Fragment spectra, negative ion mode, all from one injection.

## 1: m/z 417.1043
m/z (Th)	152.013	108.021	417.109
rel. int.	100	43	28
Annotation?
Tentative composition C17H21O12-. A better scan would help confirm this. Retention time: 171 s. Energy setting: 30.

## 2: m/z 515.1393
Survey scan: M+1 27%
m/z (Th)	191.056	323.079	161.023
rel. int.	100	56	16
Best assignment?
Tentative composition C22H27O14-. Retention time: 174 s. Energy setting: 30.
Fragment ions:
m/z 323.079 C15H15O8-
m/z 191.056 C7H11O6-
m/z 161.023 C9H5O3-

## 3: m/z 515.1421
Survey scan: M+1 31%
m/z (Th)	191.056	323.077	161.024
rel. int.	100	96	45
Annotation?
Tentative composition C22H27O14-. A better scan would help confirm this. Retention time: 169 s. Energy setting: 30.
Fragment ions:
m/z 323.077 C15H15O8-
m/z 191.056 C7H11O6-
m/z 161.024 C9H5O3-

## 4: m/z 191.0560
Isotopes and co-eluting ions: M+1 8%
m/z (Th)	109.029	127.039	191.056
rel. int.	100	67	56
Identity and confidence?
C7H11O6-; most likely C6H10O4 as [M+HCOO]-. No structure assigned. Retention time: 184 s. Energy setting: 30.
Fragment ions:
m/z 191.056 precursor
m/z 127.039 C6H7O3-
m/z 109.029 C6H5O2-
Candidates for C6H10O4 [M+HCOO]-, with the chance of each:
0.47 Conduritol, OC1C=CC(O)C(O)C1O
0.53 something else

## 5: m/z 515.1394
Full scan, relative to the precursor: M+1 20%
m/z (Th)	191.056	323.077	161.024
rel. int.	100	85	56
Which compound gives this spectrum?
Tentative composition C22H27O14-. Retention time: 162 s. Energy setting: 30.
Fragment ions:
m/z 323.077 C15H15O8-
m/z 191.056 C7H11O6-
m/z 161.024 C9H5O3-

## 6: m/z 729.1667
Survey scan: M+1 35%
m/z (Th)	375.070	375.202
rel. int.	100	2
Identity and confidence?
Composition C32H34NaO18-; not identified further. Another ion of the same compound would help confirm this. Retention time: 175 s. Energy setting: 30.

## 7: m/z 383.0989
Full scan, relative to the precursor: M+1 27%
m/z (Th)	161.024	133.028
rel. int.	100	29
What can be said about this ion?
C17H19O10-; most likely C17H20O10 as [M-H]-. No structure assigned. Retention time: 174 s. Energy setting: 30.
Fragment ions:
m/z 161.024 C9H5O3-
m/z 133.028 C8H5O2-

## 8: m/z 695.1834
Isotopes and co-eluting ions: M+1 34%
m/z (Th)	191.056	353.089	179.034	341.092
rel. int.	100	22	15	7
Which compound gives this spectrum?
C31H35O18-; most likely C31H36O18 as [M-H]-. No structure assigned. Retention time: 175 s. Energy setting: 30.
Fragment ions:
m/z 353.089 C16H17O9-
m/z 191.056 C7H11O6-
m/z 179.034 C9H7O4-

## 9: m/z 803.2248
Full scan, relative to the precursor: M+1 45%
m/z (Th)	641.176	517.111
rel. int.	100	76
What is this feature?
Tentative composition C34H43O22-. A better scan would help confirm this. Retention time: 170 s. Energy setting: 30.

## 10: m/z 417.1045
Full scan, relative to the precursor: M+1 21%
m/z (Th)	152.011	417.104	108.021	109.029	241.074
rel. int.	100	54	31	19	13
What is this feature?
Tentatively O=C(O)c1cc(OC2OCC(O)C(O)C2OC2OCC(O)(CO)C2O)ccc1O or a related isomer (C17H22O12, [M-H]-). Likely class: Organooxygen compounds. Retention time: 161 s. Energy setting: 30.
Fragment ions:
m/z 417.104 precursor
m/z 152.011 C7H4O4-•
m/z 109.029 C6H5O2-
m/z 108.021 C6H4O2-•
Candidates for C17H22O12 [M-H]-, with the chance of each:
0.30 O=C(O)c1cc(OC2OCC(O)C(O)C2OC2OCC(O)(CO)C2O)ccc1O
0.70 something else

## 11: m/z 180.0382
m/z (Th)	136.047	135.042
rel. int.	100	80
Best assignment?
Tentative composition C9H7O4-. What was isolated is the M+1 isotope of that ion. Retention time: 171 s. Energy setting: 30.

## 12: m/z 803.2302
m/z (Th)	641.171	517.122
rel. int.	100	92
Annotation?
Tentative composition C34H43O22-. A better scan would help confirm this. Retention time: 171 s. Energy setting: 30.
Fragment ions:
m/z 641.171 C28H33O17-
m/z 517.122 C14H29O20-

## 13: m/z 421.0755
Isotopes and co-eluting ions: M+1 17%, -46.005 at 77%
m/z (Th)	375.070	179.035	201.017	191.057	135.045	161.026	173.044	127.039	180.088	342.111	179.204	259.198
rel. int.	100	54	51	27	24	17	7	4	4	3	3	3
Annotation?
Tentative composition C17H18NaO11-. Another ion of the same compound would help confirm this. Retention time: 183 s. Energy setting: 30.
Fragment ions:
m/z 375.070 C16H16NaO9-
m/z 201.017 C9H6NaO4-
m/z 191.057 C7H11O6-
m/z 179.035 C9H7O4-
m/z 173.044 C7H9O5-
m/z 135.045 C8H7O2-
m/z 127.039 C6H7O3-

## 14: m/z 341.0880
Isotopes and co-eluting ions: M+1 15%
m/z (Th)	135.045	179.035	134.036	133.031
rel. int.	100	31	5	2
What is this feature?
[M-H]- of C15H18O9; probably Caffeic acid 3-glucoside, O=C(O)C=Cc1ccc(O)c(OC2OC(CO)C(O)C(O)C2O)c1 or a near isomer. Likely class: Organooxygen compounds. Retention time: 170 s. Energy setting: 30.
Fragment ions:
m/z 179.035 C9H7O4-
m/z 135.045 C8H7O2-
Candidates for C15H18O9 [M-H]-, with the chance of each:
0.10 Glucocaffeic acid, O=C(O)C=Cc1ccc(OC2OC(CO)C(O)C(O)C2O)c(O)c1
0.10 Caffeic acid hexoside, O=C(C=Cc1ccc(O)c(O)c1)OC1OC(CO)C(O)C(O)C1O
0.06 Caffeic acid 3-glucoside, O=C(O)C=Cc1ccc(O)c(OC2OC(CO)C(O)C(O)C2O)c1
0.74 something else

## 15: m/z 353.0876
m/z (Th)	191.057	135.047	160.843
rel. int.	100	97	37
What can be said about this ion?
Composition C16H17O9-; not identified further. A better scan would help confirm this. Some main peaks are unassigned, so the spectrum may be mixed. Retention time: 167 s. Energy setting: 30.

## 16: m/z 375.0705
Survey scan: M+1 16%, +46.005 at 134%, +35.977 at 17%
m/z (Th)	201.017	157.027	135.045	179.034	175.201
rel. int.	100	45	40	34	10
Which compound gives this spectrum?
[M+Na-2H]- of C16H18O9, probably Chlorogenic Acid, O=C(C=Cc1ccc(O)c(O)c1)OC1CC(O)(C(=O)O)CC(O)C1O. Likely class: Cinnamic acids and derivatives. Another ion of the same compound would help confirm this. Retention time: 184 s. Energy setting: 30.
Fragment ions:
m/z 201.017 C9H6NaO4-
m/z 179.034 C9H7O4- caffeate
m/z 157.027 C8H6NaO2-
m/z 135.045 C8H7O2- (piece *C=Cc1ccc(O)c(O)c1)

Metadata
Source: Ipomoea batatas
MS platform: Shimadzu LCMS-9030
Method: reversed-phase C18, negative mode, Shimadzu LCMS-9030 qTOF
Material: leaves
Strain: Bellevue
Extract: 80% methanol
Sample: sample source: leaves Biological Replication; number: 2
Study: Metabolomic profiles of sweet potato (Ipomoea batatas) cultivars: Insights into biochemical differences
